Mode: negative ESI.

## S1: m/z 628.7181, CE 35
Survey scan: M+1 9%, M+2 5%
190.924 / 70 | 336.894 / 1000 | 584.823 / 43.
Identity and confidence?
Likely inorganic or metal-containing ion. (p = 0.65). It comes off at 6315 s.

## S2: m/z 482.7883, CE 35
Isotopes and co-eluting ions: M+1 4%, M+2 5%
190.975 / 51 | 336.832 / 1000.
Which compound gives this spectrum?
Likely inorganic or metal-containing ion. (p = 0.65). It comes off at 6317 s.

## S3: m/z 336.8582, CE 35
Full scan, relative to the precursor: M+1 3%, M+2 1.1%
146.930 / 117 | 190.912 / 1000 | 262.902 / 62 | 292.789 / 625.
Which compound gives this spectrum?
Likely inorganic or metal-containing ion. (p = 0.65). It comes off at 6315 s.

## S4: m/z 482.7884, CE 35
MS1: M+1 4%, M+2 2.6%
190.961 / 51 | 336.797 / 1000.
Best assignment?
Likely inorganic or metal-containing ion. (p = 0.65). It comes off at 6315 s.

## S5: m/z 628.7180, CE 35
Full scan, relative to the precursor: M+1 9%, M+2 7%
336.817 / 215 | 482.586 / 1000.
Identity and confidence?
Likely inorganic or metal-containing ion. (p = 0.65). It comes off at 6317 s.

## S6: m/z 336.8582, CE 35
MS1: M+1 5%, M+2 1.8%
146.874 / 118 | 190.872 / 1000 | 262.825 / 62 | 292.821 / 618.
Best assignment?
Likely inorganic or metal-containing ion. (p = 0.65). It comes off at 6317 s.

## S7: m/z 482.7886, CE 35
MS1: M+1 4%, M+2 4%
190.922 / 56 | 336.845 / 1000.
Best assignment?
Likely inorganic or metal-containing ion. (p = 0.65). It comes off at 6311 s.

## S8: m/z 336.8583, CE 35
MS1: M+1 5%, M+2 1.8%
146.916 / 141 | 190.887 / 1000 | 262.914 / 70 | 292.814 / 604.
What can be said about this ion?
Likely inorganic or metal-containing ion. (p = 0.65). It comes off at 6319 s.

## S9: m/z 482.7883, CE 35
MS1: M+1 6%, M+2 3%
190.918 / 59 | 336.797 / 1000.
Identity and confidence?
Likely inorganic or metal-containing ion. (p = 0.65). It comes off at 6320 s.

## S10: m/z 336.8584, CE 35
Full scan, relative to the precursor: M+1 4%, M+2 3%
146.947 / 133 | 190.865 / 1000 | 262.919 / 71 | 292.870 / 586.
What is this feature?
Likely inorganic or metal-containing ion. (p = 0.80). It comes off at 6308 s.

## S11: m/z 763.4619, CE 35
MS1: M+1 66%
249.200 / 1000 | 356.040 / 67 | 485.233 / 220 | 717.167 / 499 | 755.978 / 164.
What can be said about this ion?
Ion formula probably C42H67O12-. This scan alone may not settle the call. Some main peaks are unassigned, so the spectrum may be mixed. It comes off at 6301 s.

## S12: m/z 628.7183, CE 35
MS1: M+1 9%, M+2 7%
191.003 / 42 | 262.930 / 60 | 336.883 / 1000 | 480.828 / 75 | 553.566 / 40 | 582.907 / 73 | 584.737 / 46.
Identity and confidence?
Likely inorganic or metal-containing ion. (p = 0.65). It comes off at 6309 s.

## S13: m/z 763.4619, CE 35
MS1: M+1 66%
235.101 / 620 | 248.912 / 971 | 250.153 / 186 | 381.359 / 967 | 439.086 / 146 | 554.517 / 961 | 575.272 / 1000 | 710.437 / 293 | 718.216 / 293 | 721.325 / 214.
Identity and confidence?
Composition C42H67O12-; not identified further. This scan alone may not settle the call. Some main peaks are unassigned, so the spectrum may be mixed. It comes off at 6302 s.

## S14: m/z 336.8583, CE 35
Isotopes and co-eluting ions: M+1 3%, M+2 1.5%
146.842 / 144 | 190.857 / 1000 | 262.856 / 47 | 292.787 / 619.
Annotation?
Likely inorganic or metal-containing ion. (p = 0.65). It comes off at 6310 s.

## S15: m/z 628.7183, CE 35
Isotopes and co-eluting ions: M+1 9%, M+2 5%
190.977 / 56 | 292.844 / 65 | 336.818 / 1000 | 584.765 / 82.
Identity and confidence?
Likely inorganic or metal-containing ion. (p = 0.65). It comes off at 6311 s.

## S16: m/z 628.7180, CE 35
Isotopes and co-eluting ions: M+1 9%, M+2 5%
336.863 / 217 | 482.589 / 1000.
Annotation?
Likely inorganic or metal-containing ion. (p = 0.65). It comes off at 6319 s.

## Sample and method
Listed for the study as a whole: Petroselinum crispum, blank sample
Instrument: LTQ-FT (Thermo Fisher Scientific)
Sample metadata: cultivar: Paramount; organism: Petroselinum crispum; tissue: shoot; treatment: cultivation shelf grown
Title: LC-MS analysis of parsley
